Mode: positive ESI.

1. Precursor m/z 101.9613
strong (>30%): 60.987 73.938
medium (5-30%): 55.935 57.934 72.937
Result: Reads as inorganic or metal-containing ion. (p = 0.80).

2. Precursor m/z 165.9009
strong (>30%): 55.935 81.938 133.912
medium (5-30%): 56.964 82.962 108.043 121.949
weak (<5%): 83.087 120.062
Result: Reads as inorganic or metal-containing ion. (p = 0.80).

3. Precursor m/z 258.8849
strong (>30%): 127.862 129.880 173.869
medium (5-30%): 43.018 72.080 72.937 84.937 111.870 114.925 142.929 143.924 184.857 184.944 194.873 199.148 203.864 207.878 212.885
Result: Reads as inorganic or metal-containing ion. (p = 0.65).

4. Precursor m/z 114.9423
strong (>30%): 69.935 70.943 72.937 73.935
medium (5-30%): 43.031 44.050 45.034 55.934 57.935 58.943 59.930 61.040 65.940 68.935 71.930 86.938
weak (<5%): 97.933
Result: Reads as inorganic or metal-containing ion. (p = 0.80).

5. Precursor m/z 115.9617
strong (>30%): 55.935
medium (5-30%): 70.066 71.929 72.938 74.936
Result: Reads as inorganic or metal-containing ion. (p = 0.80).

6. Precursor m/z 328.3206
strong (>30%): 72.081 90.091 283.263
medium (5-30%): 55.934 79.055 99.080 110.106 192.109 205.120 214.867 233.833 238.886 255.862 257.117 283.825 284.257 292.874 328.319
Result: Ion C20H42NO2+, likely [M+H]+ of C20H41NO2; structure open. (p = 0.79).
Peak formulas, by exact mass: 328.319 precursor; 283.263 C18H35O2+ (loss of C2H7N); 99.080 C6H11O+; 90.091 C4H12NO+; 79.055 C6H7+; 72.081 C4H10N+

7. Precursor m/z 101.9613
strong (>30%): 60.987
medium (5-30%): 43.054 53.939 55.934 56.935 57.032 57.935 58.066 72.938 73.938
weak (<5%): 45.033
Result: Reads as inorganic or metal-containing ion. (p = 0.80).

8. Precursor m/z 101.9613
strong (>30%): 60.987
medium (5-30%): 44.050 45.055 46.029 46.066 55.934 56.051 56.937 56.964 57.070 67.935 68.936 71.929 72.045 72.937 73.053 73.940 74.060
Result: No confident formula. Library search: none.

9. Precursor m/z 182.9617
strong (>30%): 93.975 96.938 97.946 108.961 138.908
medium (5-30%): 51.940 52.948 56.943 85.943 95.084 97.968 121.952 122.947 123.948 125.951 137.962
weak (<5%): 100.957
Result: Reads as inorganic or metal-containing ion. (p = 0.80).

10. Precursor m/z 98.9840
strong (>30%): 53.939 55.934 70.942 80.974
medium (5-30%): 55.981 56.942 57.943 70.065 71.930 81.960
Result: Reads as inorganic or metal-containing ion. (p = 0.80).

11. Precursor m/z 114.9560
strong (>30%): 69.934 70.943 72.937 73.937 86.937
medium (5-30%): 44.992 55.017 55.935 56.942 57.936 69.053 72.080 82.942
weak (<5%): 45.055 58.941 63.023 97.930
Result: Reads as inorganic or metal-containing ion. (p = 0.80).

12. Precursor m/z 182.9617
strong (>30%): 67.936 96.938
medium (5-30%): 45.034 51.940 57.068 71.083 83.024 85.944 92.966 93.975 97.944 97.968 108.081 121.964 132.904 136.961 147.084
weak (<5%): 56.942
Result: Reads as inorganic or metal-containing ion. (p = 0.65).

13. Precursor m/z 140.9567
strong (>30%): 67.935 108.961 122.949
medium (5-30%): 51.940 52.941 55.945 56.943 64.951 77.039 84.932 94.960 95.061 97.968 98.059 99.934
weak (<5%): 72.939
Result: Reads as inorganic or metal-containing ion. (p = 0.80).

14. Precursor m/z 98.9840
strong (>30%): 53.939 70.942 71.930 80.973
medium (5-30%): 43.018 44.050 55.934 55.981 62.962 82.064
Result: Reads as inorganic or metal-containing ion. (p = 0.80).

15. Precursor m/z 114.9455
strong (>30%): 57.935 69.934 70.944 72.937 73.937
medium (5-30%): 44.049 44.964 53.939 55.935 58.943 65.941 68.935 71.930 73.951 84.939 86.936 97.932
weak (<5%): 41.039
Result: Reads as inorganic or metal-containing ion. (p = 0.80).

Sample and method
Sample origin: Homo sapiens
Acquired on: 6545 Q-TOF LC/MS
Study: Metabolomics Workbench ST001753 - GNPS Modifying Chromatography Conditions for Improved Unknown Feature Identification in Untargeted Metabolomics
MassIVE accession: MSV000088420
